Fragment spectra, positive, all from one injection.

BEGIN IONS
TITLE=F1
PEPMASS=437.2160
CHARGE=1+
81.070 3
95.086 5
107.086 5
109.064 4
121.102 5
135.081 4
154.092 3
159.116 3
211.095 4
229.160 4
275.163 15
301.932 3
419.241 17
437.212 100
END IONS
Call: Neutral losses: C6H10O5 to 275.163. Fragments with one fitting formula: 159.116 C12H15+, 135.081 C9H11O+, 121.102 C9H13+, 107.086 C8H11+, 95.086 C7H11+, 81.070 C6H9+. RT = 5.4 min

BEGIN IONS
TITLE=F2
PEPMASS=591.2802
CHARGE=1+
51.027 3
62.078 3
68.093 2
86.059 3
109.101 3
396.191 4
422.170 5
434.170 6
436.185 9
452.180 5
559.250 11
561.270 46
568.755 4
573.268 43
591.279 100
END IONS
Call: Ion C32H39N4O7+, likely [M+H]+ of C32H38N4O7; structure open. This scan alone may not settle the call. Confidence 0.77. RT = 5.5 min.
Annotated peaks: m/z 591.279 C32H39N4O7+ precursor; m/z 573.268 C32H37N4O6+; m/z 561.270 C31H37N4O6+; m/z 452.180 C24H26N3O6+; m/z 436.185 C24H26N3O5+; m/z 434.170 C24H24N3O5+; m/z 422.170 C23H24N3O5+; m/z 396.191 C22H26N3O4+; m/z 109.101 C8H13+

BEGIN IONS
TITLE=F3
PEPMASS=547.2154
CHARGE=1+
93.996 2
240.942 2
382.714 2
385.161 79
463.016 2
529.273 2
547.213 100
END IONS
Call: Tentative composition C26H36NaO11+. Confidence 0.86. RT = 5.7 min.
Annotated peaks: m/z 547.213 C26H36NaO11+ precursor; m/z 385.161 C20H26NaO6+

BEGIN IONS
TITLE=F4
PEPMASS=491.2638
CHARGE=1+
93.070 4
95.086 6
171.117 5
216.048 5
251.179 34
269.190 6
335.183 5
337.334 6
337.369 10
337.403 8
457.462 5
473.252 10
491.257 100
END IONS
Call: Neutral losses: H2O to 473.252. Fragments with one fitting formula: 171.117 C13H15+, 95.086 C7H11+, 93.070 C7H9+. RT = 6.0 min

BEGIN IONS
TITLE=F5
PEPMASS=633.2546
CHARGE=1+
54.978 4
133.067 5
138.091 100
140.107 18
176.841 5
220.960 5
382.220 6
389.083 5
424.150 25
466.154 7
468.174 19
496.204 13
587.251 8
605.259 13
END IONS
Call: Tentative composition C33H37N4O9+. This scan alone may not settle the call. Confidence 0.71. RT = 5.3 min.
Annotated peaks: m/z 605.259 C32H37N4O8+; m/z 587.251 C32H35N4O7+; m/z 468.174 C24H26N3O7+; m/z 424.150 C22H22N3O6+; m/z 140.107 C8H14NO+; m/z 138.091 C8H12NO+

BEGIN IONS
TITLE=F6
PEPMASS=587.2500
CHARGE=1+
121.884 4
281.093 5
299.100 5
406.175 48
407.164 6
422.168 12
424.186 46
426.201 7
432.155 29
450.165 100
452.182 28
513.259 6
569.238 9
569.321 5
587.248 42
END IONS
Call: Tentative composition C32H35N4O7+. This scan alone may not settle the call. Confidence 0.72. RT = 5.5 min.
Annotated peaks: m/z 587.248 C32H35N4O7+ precursor; m/z 569.238 C32H33N4O6+; m/z 452.182 C24H26N3O6+; m/z 450.165 C24H24N3O6+; m/z 432.155 C24H22N3O5+; m/z 426.201 C23H28N3O5+; m/z 424.186 C23H26N3O5+; m/z 407.164 C28H23O3+; m/z 406.175 C23H24N3O4+; m/z 281.093 C16H13N2O3+

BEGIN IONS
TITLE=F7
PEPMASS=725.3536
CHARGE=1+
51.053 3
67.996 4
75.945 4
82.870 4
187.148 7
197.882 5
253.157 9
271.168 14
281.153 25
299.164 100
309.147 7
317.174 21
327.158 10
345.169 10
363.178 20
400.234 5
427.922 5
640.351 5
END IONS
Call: Tentative composition C40H53O12+. Confidence 0.85. RT = 6.5 min.
Annotated peaks: m/z 363.178 C20H27O6+; m/z 345.169 C20H25O5+; m/z 327.158 C20H23O4+; m/z 317.174 C19H25O4+; m/z 309.147 C20H21O3+; m/z 299.164 C19H23O3+; m/z 281.153 C19H21O2+; m/z 271.168 C18H23O2+; m/z 253.157 C18H21O+; m/z 187.148 C14H19+

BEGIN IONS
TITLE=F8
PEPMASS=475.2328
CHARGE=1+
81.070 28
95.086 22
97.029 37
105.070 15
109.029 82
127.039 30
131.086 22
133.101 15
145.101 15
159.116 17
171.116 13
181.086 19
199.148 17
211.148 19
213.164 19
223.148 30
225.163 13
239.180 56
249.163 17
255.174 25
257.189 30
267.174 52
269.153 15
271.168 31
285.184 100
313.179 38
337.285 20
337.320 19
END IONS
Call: Tentative composition C26H35O8+. Confidence 0.78. RT = 5.9 min.
Annotated peaks: m/z 313.179 C20H25O3+; m/z 285.184 C19H25O2+; m/z 271.168 C18H23O2+; m/z 269.153 C18H21O2+; m/z 267.174 C19H23O+; m/z 257.189 C18H25O+; m/z 255.174 C18H23O+; m/z 249.163 C19H21+; m/z 239.180 C18H23+; m/z 225.163 C17H21+; m/z 223.148 C17H19+; m/z 213.164 C16H21+; m/z 211.148 C16H19+; m/z 199.148 C15H19+; m/z 181.086 C10H13O3+; m/z 171.116 C13H15+; m/z 159.116 C12H15+; m/z 145.101 C11H13+; m/z 133.101 C10H13+; m/z 131.086 C10H11+; m/z 127.039 C6H7O3+; m/z 109.029 C6H5O2+; m/z 105.070 C8H9+; m/z 97.029 C5H5O2+; m/z 95.086 C7H11+; m/z 81.070 C6H9+

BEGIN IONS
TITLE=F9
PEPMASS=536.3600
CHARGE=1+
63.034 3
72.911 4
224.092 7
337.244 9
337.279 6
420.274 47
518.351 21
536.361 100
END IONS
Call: Tentative composition C25H57NNaO5P2+. Confidence 0.68. RT = 5.7 min.
Annotated peaks: m/z 536.361 C25H57NNaO5P2+ precursor; m/z 518.351 C25H55NNaO4P2+; m/z 420.274 C19H45NNaO3P2+

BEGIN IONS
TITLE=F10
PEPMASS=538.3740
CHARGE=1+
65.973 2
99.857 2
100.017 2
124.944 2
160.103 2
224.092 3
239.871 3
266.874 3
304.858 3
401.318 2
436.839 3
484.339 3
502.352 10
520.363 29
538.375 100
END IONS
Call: The ion is C30H52NO7+. This scan alone may not settle the call. Confidence 0.96. RT = 5.5 min.
Annotated peaks: m/z 538.375 C30H52NO7+ precursor; m/z 520.363 C30H50NO6+; m/z 502.352 C30H48NO5+; m/z 484.339 C27H48O7+•; m/z 224.092 C11H14NO4+

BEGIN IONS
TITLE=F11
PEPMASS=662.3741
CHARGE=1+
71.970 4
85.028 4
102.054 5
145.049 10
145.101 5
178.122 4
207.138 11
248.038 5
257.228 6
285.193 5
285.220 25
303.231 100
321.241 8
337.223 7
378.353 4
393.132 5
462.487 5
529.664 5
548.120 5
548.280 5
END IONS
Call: Ion C32H56NO13+, likely [M+NH4]+ of C32H52O13; structure open. Confidence 0.85. RT = 5.4 min.
Ranked candidates for C32H52O13 [M+NH4]+: C=C1CCC2C(C)(C(=O)OC3OC(CO)C(O)C(O)C3O)CCCC2(C)C1CCC(C)=CCOC1OC(CO)C(O)C(O)C1O 24%; none of these 76%
Annotated peaks: m/z 337.223 C16H33O7+; m/z 321.241 C20H33O3+; m/z 303.231 C20H31O2+; m/z 285.220 C20H29O+; m/z 207.138 C13H19O2+; m/z 178.122 C11H16NO+; m/z 145.101 C11H13+; m/z 145.049 C6H9O4+; m/z 85.028 C4H5O2+

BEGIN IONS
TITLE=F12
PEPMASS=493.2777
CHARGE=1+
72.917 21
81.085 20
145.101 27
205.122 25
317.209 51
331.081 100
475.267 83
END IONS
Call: Neutral losses: H2O to 475.267. Fragments with one fitting formula: 145.101 C11H13+. RT = 5.7 min

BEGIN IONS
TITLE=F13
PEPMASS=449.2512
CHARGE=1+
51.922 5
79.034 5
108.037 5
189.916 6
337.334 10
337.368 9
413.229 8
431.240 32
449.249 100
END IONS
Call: Tentative composition C23H38NaO7+. RT = 6.0 min

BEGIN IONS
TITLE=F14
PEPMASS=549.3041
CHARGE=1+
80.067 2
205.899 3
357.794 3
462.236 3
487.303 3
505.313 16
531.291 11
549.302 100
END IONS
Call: Neutral losses: H2O to 531.291, CO2 to 505.313. Ranked ion formulas (unconfirmed): C28H46NaO9+ (score 0.77, explains 69%); C29H42N4NaO5+ (score 0.15, explains 69%). If right, neutral C28H46O9, [M+Na]+. If C28H46NaO9+: fragment formulas: 531.291 C28H44NaO8+, 505.313 C27H46NaO7+, 487.303 C27H44NaO6+. RT = 6.6 min

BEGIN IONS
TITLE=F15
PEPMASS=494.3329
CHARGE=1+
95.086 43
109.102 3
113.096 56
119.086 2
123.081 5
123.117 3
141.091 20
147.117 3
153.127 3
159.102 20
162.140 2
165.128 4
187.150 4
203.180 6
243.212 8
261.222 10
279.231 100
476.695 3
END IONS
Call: Fragments with one fitting formula: 159.102 C8H15O3+, 141.091 C8H13O2+, 113.096 C7H13O+, 95.086 C7H11+. RT = 5.4 min

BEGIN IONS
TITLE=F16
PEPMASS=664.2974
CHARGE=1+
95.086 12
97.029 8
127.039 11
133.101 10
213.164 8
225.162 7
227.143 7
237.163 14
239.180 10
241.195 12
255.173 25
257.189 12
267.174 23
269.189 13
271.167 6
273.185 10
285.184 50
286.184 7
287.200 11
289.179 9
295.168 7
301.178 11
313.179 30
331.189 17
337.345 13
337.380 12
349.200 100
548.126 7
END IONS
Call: Tentative composition C33H46NO13+. Confidence 0.57. RT = 6.0 min.
Annotated peaks: m/z 349.200 C20H29O5+; m/z 331.189 C20H27O4+; m/z 313.179 C20H25O3+; m/z 295.168 C20H23O2+; m/z 289.179 C18H25O3+; m/z 287.200 C19H27O2+; m/z 285.184 C19H25O2+; m/z 273.185 C18H25O2+; m/z 269.189 C19H25O+; m/z 267.174 C19H23O+; m/z 257.189 C18H25O+; m/z 255.173 C18H23O+; m/z 241.195 C18H25+; m/z 239.180 C18H23+; m/z 237.163 C18H21+; m/z 227.143 C16H19O+; m/z 213.164 C16H21+; m/z 133.101 C10H13+; m/z 127.039 C6H7O3+; m/z 97.029 C5H5O2+; m/z 95.086 C7H11+

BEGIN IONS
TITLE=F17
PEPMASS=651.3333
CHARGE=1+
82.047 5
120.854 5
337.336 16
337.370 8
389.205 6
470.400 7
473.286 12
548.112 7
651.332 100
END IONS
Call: The ion is C32H52NaO12+. This ion alone may not settle the call. RT = 6.1 min

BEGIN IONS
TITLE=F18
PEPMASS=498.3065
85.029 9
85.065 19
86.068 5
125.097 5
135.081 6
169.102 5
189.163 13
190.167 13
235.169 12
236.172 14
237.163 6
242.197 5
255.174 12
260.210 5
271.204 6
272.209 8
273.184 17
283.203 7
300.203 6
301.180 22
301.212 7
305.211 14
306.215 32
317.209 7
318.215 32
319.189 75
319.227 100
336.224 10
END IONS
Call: Ion C26H44NO8+, likely [M+NH4]+ of C26H40O8; structure open. Confidence 0.75. RT = 5.5 min.
Annotated peaks: m/z 319.227 C20H31O3+; m/z 319.189 C19H27O4+; m/z 317.209 C20H29O3+; m/z 305.211 C19H29O3+; m/z 273.184 C18H25O2+; m/z 255.174 C18H23O+; m/z 237.163 C18H21+; m/z 235.169 C15H23O2+; m/z 189.163 C14H21+; m/z 169.102 C13H13+; m/z 135.081 C9H11O+; m/z 125.097 C8H13O+; m/z 85.065 C5H9O+; m/z 85.029 C4H5O2+

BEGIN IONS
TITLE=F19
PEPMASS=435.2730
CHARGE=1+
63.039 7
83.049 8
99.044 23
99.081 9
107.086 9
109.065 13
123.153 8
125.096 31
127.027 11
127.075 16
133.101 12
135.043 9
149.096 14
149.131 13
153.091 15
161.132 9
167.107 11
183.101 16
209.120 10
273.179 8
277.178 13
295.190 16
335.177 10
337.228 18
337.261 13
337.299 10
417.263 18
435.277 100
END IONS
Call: Tentative composition C25H39O6+. Confidence 0.59. RT = 5.7 min.
Annotated peaks: m/z 435.277 C25H39O6+ precursor; m/z 417.263 C25H37O5+; m/z 295.190 C17H27O4+; m/z 277.178 C17H25O3+; m/z 183.101 C10H15O3+; m/z 167.107 C10H15O2+; m/z 161.132 C12H17+; m/z 153.091 C9H13O2+; m/z 149.096 C10H13O+; m/z 135.043 C8H7O2+; m/z 133.101 C10H13+; m/z 127.075 C7H11O2+; m/z 125.096 C8H13O+; m/z 109.065 C7H9O+; m/z 107.086 C8H11+; m/z 99.081 C6H11O+; m/z 99.044 C5H7O2+; m/z 83.049 C5H7O+

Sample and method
Organism or sample type: Wollemia nobilis
Mass spectrometer: Orbitrap Fusion
Material: stem
Setting: botanical garden, adult live plants
Dataset: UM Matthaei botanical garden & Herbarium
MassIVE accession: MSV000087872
